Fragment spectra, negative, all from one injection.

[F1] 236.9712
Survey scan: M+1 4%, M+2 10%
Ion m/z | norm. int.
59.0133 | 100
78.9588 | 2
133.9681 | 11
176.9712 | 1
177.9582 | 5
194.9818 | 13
By mass alone: 59.0133 C2H3O2-. Candidate ion formulas, none certain: C6H5O8S- 0.72. If right, neutral C6H6O8S, [M-H]-. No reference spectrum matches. RT 38.4 min.

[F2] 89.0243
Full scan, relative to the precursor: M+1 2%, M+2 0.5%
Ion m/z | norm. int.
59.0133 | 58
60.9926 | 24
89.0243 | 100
C3H5O3-; most likely C3H6O3 as [M-H]-. No structure assigned. Estimated probability 0.89. RT 38.3 min.
Possible structures for C3H6O3 [M-H]- (probability): 3-hydroxypropionic acid, O=C(O)CCO: 49%; Dihydroxyacetone, O=C(CO)CO: 14%; oxetane-2,2-diol, OC1(O)CCO1: 3%; other: 34%
Assigned peaks: 59.0133 = C2H3O2- loss of CH2O; 60.9926 = CHO3- loss of C2H4; 89.0243 = C3H5O3- precursor

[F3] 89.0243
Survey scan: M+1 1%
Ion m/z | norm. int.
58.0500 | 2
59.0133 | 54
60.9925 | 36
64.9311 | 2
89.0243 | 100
C3H5O3-; most likely C3H6O3 as [M-H]-. No structure assigned. This scan alone may not settle the call. Estimated probability 0.82. RT 38.7 min.
Possible structures for C3H6O3 [M-H]- (probability): oxetane-2,2-diol, OC1(O)CCO1: 12%; Methoxyacetic acid, COCC(=O)O: 10%; 2-methyloxirane-2,3-diol, CC1(O)OC1O: 10%; other: 68%
Assigned peaks: 59.0133 = C2H3O2- loss of CH2O; 60.9925 = CHO3- loss of C2H4; 89.0243 = C3H5O3- precursor

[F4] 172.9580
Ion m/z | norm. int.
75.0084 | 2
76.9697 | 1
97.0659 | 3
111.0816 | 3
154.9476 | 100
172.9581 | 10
Reads as inorganic or metal-containing ion. Estimated probability 0.80. RT 38.6 min.

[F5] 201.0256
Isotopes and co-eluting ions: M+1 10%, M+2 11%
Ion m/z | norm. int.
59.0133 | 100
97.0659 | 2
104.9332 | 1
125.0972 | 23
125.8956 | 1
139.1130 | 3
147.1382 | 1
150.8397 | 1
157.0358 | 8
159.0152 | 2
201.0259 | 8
By mass alone: 59.0133 C2H3O2-. No formula scored well. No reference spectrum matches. RT 38.3 min.

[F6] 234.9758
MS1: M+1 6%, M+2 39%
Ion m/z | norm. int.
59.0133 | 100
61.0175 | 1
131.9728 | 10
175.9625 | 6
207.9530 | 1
By mass alone: 59.0133 C2H3O2-. Candidate ion formulas, none certain: C6H4ClN2O6- 0.26. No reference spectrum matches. RT 38.7 min.

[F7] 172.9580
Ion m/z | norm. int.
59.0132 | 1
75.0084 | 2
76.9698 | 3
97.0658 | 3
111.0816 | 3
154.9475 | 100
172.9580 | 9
Reads as inorganic or metal-containing ion. Estimated probability 0.80. RT 38.3 min.

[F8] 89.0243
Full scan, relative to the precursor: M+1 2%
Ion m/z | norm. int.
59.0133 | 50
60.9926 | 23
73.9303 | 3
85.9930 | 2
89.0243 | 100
C3H5O3-; most likely C3H6O3 as [M-H]-. No structure assigned. Estimated probability 0.75. RT 38.6 min.
Possible structures for C3H6O3 [M-H]- (probability): 3-hydroxypropionic acid, O=C(O)CCO: 16%; Dihydroxyacetone, O=C(CO)CO: 9%; oxetane-2,2-diol, OC1(O)CCO1: 6%; Lactic acid, CC(O)C(=O)O: 5%; monoethyl carbonate, CCOC(=O)O: 4%; other: 60%
Assigned peaks: 59.0133 = C2H3O2- loss of CH2O; 60.9926 = CHO3- loss of C2H4; 89.0243 = C3H5O3- precursor

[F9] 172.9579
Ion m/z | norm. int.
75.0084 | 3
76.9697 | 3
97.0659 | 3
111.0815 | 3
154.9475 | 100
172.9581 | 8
Reads as inorganic or metal-containing ion. Estimated probability 0.80. RT 38.4 min.

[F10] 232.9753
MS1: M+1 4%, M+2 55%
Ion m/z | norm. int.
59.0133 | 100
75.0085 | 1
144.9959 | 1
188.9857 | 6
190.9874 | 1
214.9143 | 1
By mass alone: 59.0133 C2H3O2-. Candidate ion formulas, none certain: C7H5O7S- 0.52. If right, neutral C7H6O7S, [M-H]-. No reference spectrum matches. RT 38.4 min.

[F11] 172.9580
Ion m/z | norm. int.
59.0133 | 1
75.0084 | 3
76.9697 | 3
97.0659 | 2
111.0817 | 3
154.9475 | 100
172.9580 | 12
Reads as inorganic or metal-containing ion. Estimated probability 0.80. RT 38.8 min.

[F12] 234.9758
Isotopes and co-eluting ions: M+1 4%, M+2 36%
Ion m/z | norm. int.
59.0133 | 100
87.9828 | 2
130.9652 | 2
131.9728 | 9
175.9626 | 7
By mass alone: 59.0133 C2H3O2-. Candidate ion formulas, none certain: C6H4ClN2O6- 0.21. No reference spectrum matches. RT 38.3 min.

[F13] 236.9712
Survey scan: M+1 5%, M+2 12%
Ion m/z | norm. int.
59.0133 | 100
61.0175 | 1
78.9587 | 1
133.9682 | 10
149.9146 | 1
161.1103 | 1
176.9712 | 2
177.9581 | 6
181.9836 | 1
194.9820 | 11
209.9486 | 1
By mass alone: 59.0133 C2H3O2-. Candidate ion formulas, none certain: C6H5O8S- 0.67. If right, neutral C6H6O8S, [M-H]-. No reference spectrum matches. RT 38.3 min.

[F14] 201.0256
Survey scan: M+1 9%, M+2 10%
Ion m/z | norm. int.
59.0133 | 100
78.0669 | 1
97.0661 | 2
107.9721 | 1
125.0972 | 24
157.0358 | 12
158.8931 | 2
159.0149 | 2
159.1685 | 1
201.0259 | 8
Mass differences fit CO2 to 157.0358. By mass alone: 59.0133 C2H3O2-. Candidate ion formulas, none certain: C5H13O4S2- 0.11. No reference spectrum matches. RT 38.7 min.

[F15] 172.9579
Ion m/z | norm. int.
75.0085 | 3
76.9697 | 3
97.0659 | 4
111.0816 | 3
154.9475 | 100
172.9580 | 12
Reads as inorganic or metal-containing ion. Estimated probability 0.80. RT 38.5 min.

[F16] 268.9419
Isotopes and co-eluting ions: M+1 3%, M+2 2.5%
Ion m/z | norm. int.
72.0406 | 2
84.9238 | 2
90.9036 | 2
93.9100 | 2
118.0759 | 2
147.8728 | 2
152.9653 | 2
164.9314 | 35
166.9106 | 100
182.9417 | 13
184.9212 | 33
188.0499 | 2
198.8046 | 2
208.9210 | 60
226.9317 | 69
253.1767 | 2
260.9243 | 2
Reads as inorganic or metal-containing ion. Estimated probability 0.80. RT 38.7 min.

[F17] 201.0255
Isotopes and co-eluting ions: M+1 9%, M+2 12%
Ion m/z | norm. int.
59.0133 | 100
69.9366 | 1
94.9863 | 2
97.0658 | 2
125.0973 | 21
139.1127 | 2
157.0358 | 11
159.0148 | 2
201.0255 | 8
Mass differences fit CO2 to 157.0358. No formula scored well. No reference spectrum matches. RT 38.4 min.

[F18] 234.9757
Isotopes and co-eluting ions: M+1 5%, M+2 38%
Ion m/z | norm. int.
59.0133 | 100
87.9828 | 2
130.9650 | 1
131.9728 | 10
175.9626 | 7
By mass alone: 59.0133 C2H3O2-. Candidate ion formulas, none certain: C6H4ClN2O6- 0.26. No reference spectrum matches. RT 38.5 min.

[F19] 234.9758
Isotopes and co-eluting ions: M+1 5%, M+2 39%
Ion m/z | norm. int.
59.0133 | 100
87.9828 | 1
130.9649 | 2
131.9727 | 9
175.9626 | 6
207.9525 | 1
By mass alone: 59.0133 C2H3O2-. Candidate ion formulas, none certain: C6H4ClN2O6- 0.29. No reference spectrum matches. RT 38.8 min.

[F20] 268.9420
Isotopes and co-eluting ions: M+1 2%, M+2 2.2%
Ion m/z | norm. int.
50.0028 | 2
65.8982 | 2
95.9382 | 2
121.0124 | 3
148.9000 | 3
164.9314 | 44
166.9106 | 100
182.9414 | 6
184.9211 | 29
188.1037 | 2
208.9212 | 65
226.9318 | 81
Reads as inorganic or metal-containing ion. Estimated probability 0.80. RT 38.2 min.

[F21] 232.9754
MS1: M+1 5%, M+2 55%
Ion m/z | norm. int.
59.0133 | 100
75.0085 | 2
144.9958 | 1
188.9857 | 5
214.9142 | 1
By mass alone: 59.0133 C2H3O2-. Candidate ion formulas, none certain: C7H5O7S- 0.22. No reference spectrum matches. RT 38.7 min.

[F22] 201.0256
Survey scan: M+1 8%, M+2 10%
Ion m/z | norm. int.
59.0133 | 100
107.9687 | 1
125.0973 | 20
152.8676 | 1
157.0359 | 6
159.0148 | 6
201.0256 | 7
No formula scored well. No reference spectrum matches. RT 38.6 min.

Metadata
Source: Mus musculus
Mass spectrometer: Thermo Exactive Plus Orbitrap
Study design: Mouse bone marrow-derived macrophages were stimulated with LPS, cystine starvation, or both to study a lytic cell death driven by innate immune signaling and metabolic disruption. Polar metabolites were profiled by untargeted HILIC LC-MS in positive and negative modes.
Run details: time: 9 h; treatment: cystine starvation; material: bone marrow-derived macrophages; genotype: wild type; method: HILIC, negative mode
Dataset: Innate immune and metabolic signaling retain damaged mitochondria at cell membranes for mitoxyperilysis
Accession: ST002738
